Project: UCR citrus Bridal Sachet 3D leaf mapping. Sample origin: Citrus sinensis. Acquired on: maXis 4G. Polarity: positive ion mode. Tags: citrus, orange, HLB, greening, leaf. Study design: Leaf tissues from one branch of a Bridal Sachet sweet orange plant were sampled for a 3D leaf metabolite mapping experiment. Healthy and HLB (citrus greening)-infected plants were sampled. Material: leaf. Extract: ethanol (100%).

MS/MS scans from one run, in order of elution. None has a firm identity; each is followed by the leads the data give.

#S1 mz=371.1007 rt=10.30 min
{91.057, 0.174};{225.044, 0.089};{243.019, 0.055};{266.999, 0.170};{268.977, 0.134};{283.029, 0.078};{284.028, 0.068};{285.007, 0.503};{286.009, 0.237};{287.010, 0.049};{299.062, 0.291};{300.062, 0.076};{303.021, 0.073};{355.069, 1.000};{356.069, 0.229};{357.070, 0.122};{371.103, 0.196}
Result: Likely siloxane background ion.

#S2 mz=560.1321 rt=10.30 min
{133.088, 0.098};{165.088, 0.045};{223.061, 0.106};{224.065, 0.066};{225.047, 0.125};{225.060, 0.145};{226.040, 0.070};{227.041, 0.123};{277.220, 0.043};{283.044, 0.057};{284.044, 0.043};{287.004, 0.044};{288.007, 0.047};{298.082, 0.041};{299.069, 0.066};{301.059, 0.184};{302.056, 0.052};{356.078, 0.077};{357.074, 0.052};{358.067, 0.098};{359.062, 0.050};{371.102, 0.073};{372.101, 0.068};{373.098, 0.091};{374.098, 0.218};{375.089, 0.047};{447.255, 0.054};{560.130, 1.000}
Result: Formula candidates: C33H22NO8+, score 0.09.

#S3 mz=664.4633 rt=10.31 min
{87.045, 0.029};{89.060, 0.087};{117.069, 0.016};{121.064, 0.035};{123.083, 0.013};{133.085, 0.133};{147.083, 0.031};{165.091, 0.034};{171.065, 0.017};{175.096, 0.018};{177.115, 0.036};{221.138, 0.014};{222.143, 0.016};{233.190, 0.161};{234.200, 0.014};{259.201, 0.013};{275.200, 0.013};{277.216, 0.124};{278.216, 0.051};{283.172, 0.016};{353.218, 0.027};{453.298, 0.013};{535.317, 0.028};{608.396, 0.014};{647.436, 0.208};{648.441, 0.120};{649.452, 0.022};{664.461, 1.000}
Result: Tentatively Oxtoxynol-10, CC(C)(C)CC(C)(C)c1ccc(OCCOCCOCCOCCOCCOCCOCCOCCOCCOCCO)cc1 (C34H62O11, [M+NH4]+).
Possible structures for C34H62O11 [M+NH4]+ (probability): Oxtoxynol-10, CC(C)(C)CC(C)(C)c1ccc(OCCOCCOCCOCCOCCOCCOCCOCCOCCOCCO)cc1: 58%; CCCCCCCCc1ccc(OCCOCCOCCOCCOCCOCCOCCOCCOCCOCCO)cc1: 10%; CCCCCC(C)(C)c1ccc(OCCOCCOCCOCCOCCOCCOCCOCCOCCOCCO)cc1: 4%; not listed: 28%
Peak assignments: 664.461 C34H66NO11+ precursor; 647.436 C34H63O11+ loss of NH3; 608.396 C30H58NO11+ loss of C4H8; 353.218 C16H33O8+; 283.172 C12H27O7+; 277.216 C18H29O2+; 275.200 C18H27O2+; 233.190 C16H25O+; 221.138 C10H21O5+; 175.096 C8H15O4+; 171.065 C8H11O4+; 165.091 C10H13O2+; 133.085 C6H13O3+; 121.064 C8H9O+; 117.069 C9H9+; 89.060 C4H9O2+; 87.045 C4H7O2+
